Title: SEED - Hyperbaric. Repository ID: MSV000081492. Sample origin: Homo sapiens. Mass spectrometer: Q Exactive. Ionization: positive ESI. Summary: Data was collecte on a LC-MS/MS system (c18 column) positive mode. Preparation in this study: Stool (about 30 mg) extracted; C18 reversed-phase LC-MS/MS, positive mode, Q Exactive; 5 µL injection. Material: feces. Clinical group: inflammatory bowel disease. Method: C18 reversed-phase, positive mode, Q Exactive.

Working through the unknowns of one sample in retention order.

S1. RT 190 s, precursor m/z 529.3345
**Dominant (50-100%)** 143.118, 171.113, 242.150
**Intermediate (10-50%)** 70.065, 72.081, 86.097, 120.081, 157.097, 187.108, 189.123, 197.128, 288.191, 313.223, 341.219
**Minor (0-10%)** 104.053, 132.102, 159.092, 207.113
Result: Low-mass fragments fit 171.113 C8H15N2O2+, 159.092 C10H11N2+, 157.097 C7H13N2O2+, 143.118 C7H15N2O+, 132.102 C6H14NO2+, 120.081 C8H10N+, 86.097 C5H12N+, 72.081 C4H10N+, 70.065 C4H8N+. Formula candidates: C24H45N6O7+ (score 0.18, explains 97%). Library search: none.

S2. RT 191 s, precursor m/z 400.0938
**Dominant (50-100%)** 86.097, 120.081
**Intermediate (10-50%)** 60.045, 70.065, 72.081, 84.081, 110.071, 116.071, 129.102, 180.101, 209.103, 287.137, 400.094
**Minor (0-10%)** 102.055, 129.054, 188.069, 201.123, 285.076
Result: Low-mass fragments fit 129.102 C6H13N2O+, 120.081 C8H10N+, 116.071 C5H10NO2+, 110.071 C5H8N3+, 102.055 C4H8NO2+, 86.097 C5H12N+, 84.081 C5H10N+, 72.081 C4H10N+, 70.065 C4H8N+, 60.045 C2H6NO+. Formula candidates: C10H18N5O12+ (score 0.16, explains 90%). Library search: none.

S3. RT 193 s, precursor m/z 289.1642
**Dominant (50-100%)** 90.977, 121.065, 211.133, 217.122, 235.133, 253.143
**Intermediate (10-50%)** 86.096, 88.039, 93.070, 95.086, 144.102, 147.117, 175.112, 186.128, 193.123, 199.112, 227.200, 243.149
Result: Neutral losses: 2 H2O to 253.143, 3 H2O to 235.133. Low-mass fragments fit 95.086 C7H11+, 93.070 C7H9+, 88.039 C3H6NO2+, 86.096 C5H12N+. Formula: undetermined. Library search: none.

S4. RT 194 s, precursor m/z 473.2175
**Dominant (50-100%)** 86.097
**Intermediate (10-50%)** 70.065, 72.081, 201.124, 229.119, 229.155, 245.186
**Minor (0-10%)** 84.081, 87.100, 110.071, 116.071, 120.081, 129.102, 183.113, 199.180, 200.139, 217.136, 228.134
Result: Low-mass fragments fit 129.102 C6H13N2O+, 120.081 C8H10N+, 110.071 C5H8N3+, 86.097 C5H12N+, 84.081 C5H10N+, 72.081 C4H10N+, 70.065 C4H8N+. Formula candidates: C27H29N4O4+ (score 0.13, explains 93%). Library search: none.

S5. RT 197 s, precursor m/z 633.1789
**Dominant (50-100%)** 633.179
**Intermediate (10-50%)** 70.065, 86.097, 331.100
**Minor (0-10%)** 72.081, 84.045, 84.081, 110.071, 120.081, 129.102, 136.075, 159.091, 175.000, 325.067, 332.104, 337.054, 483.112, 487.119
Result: Low-mass fragments fit 159.091 C10H11N2+, 129.102 C6H13N2O+, 120.081 C8H10N+, 110.071 C5H8N3+, 86.097 C5H12N+, 84.081 C5H10N+, 84.045 C4H6NO+, 72.081 C4H10N+, 70.065 C4H8N+. Formula: undetermined. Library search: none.

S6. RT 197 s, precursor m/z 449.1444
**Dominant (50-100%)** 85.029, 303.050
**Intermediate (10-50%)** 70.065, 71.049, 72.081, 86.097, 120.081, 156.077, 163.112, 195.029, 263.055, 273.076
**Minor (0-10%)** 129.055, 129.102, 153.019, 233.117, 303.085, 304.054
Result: Low-mass fragments fit 163.112 C11H15O+, 156.077 C6H10N3O2+, 129.102 C6H13N2O+, 129.055 C6H9O3+, 120.081 C8H10N+, 86.097 C5H12N+, 85.029 C4H5O2+, 72.081 C4H10N+, 71.049 C4H7O+, 70.065 C4H8N+. Formula: undetermined. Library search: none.

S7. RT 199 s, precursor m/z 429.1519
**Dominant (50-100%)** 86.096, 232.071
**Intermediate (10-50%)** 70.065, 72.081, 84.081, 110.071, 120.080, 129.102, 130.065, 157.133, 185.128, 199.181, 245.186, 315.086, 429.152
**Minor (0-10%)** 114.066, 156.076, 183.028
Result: Low-mass fragments fit 157.133 C8H17N2O+, 156.076 C6H10N3O2+, 130.065 C9H8N+, 129.102 C6H13N2O+, 120.080 C8H10N+, 114.066 C4H8N3O+, 110.071 C5H8N3+, 86.096 C5H12N+, 84.081 C5H10N+, 72.081 C4H10N+, 70.065 C4H8N+. Formula: undetermined. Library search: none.

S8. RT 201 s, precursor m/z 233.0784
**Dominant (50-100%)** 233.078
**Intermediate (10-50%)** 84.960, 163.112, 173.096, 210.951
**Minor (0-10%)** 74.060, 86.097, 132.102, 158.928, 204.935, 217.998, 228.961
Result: Reads as inorganic or metal-containing ion. This scan alone may not settle the call.
